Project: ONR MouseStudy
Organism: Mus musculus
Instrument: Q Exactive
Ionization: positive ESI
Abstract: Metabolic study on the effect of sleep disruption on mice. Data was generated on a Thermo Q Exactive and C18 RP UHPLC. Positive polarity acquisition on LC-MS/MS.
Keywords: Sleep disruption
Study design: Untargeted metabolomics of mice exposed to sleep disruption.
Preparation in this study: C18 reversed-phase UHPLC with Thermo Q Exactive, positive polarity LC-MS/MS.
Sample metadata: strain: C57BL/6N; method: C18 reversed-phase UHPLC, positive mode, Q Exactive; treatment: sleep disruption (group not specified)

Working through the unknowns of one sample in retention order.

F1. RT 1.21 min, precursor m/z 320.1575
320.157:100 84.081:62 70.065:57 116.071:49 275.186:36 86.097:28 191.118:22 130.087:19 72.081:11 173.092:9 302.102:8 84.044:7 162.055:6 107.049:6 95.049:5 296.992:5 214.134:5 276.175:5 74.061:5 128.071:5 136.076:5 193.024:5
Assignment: Small ions: 136.076 C8H10NO+, 130.087 C6H12NO2+, 116.071 C5H10NO2+, 86.097 C5H12N+, 84.081 C5H10N+, 84.044 C4H6NO+, 74.061 C3H8NO+, 72.081 C4H10N+, 70.065 C4H8N+.

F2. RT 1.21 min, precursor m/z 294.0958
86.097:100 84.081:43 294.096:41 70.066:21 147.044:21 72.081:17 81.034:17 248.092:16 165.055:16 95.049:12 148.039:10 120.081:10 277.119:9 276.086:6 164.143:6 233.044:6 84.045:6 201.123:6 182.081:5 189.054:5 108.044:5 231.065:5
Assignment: Ion formula probably C12H17NNaO6+. This ion alone may not settle the call.
Peak assignments: 70.066 C4H8N+; 72.081 C4H10N+; 81.034 C5H5O+; 84.045 C4H6NO+; 84.081 C5H10N+; 86.097 C5H12N+; 95.049 C6H7O+; 108.044 C6H6NO+; 120.081 C8H10N+; 147.044 C9H7O2+; 148.039 C8H6NO2+; 165.055 C9H9O3+; 182.081 C9H12NO3+; 189.054 C11H9O3+; 294.096 C12H17NNaO6+ (precursor)

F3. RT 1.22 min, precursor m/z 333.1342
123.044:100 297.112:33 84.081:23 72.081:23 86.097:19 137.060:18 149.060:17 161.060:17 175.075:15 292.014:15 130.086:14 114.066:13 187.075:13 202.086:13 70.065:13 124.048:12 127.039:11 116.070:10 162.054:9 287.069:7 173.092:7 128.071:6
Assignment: Formula candidates: C19H17N4O2+ (score 0.22, explains 87%). Mass differences fit 2 H2O to 297.112, C6H10O4 to 187.075. Small ions: 116.070 C5H10NO2+, 86.097 C5H12N+, 84.081 C5H10N+, 72.081 C4H10N+, 70.065 C4H8N+.

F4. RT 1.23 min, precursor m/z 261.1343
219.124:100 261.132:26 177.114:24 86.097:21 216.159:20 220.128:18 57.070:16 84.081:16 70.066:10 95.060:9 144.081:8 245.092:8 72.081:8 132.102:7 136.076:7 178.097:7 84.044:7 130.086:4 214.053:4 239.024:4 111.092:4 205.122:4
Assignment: Formula candidates: C13H17N4O2+ (score 0.85, explains 78%). The first would be C13H16N4O2 as [M+H]+. Assuming C13H17N4O2+: fragments: 219.124 C11H15N4O+, 178.097 C9H12N3O+, 144.081 C10H10N+, 136.076 C8H10NO+, 130.086 C6H12NO2+, 111.092 C6H11N2+, 95.060 C5H7N2+, 86.097 C5H12N+, 84.081 C5H10N+, 84.044 C4H6NO+, 72.081 C4H10N+, 70.066 C4H8N+, 57.070 C4H9+. Mass differences fit C2H2O to 219.124.

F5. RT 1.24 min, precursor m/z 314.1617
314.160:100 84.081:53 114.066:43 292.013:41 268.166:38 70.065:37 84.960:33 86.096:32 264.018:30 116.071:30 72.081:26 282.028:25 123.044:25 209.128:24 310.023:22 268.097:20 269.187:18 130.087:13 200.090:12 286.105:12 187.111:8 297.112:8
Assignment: Small ions: 130.087 C6H12NO2+, 116.071 C5H10NO2+, 86.096 C5H12N+, 84.081 C5H10N+, 72.081 C4H10N+, 70.065 C4H8N+.

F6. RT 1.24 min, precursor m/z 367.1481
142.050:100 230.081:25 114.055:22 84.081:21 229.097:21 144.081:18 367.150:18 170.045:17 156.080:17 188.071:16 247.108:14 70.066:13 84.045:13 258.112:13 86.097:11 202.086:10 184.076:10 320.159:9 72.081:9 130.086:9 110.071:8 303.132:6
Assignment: C17H23N2O7+; most likely C17H22N2O7 as [M+H]+. No structure assigned.
Peak assignments: 70.066 C4H8N+; 72.081 C4H10N+; 84.045 C4H6NO+; 84.081 C5H10N+; 86.097 C5H12N+; 114.055 C5H8NO2+; 130.086 C6H12NO2+; 142.050 C6H8NO3+; 144.081 C10H10N+; 156.080 C11H10N+; 170.045 C7H8NO4+; 184.076 C12H10NO+; 188.071 C11H10NO2+; 202.086 C12H12NO2+; 229.097 C13H13N2O2+; 230.081 C13H12NO3+; 247.108 C13H15N2O3+; 258.112 C15H16NO3+; 303.132 C16H19N2O4+ loss of CH2O2 + H2O; 367.150 C17H23N2O7+ (precursor)

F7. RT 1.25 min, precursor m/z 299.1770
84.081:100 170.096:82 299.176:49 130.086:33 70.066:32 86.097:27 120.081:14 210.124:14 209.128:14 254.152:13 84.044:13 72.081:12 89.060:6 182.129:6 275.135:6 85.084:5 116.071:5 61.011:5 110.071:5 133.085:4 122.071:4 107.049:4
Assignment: Ion formula probably C18H23N2O2+. A better scan would help confirm this.
Peak assignments: 70.066 C4H8N+; 72.081 C4H10N+; 84.044 C4H6NO+; 84.081 C5H10N+; 86.097 C5H12N+; 107.049 C7H7O+; 116.071 C5H10NO2+; 120.081 C8H10N+; 130.086 C6H12NO2+; 170.096 C12H12N+; 209.128 C11H17N2O2+ loss of C7H6; 254.152 C17H20NO+ loss of CH3NO; 299.176 C18H23N2O2+ (precursor)

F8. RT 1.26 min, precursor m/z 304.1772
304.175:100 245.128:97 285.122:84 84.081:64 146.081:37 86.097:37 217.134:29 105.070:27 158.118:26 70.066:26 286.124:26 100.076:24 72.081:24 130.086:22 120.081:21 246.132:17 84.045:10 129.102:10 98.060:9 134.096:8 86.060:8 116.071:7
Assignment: C15H22N5O2+; most likely C15H21N5O2 as [M+H]+. No structure assigned.
Peak assignments: 70.066 C4H8N+; 72.081 C4H10N+; 84.045 C4H6NO+; 84.081 C5H10N+; 86.060 C4H8NO+; 86.097 C5H12N+; 98.060 C5H8NO+; 100.076 C5H10NO+; 105.070 C8H9+; 116.071 C5H10NO2+; 120.081 C8H10N+; 129.102 C6H13N2O+; 130.086 C6H12NO2+; 134.096 C9H12N+; 158.118 C8H16NO2+; 217.134 C13H17N2O+ loss of C2H5N3O; 245.128 C14H17N2O2+ loss of CH5N3; 304.175 C15H22N5O2+ (precursor)
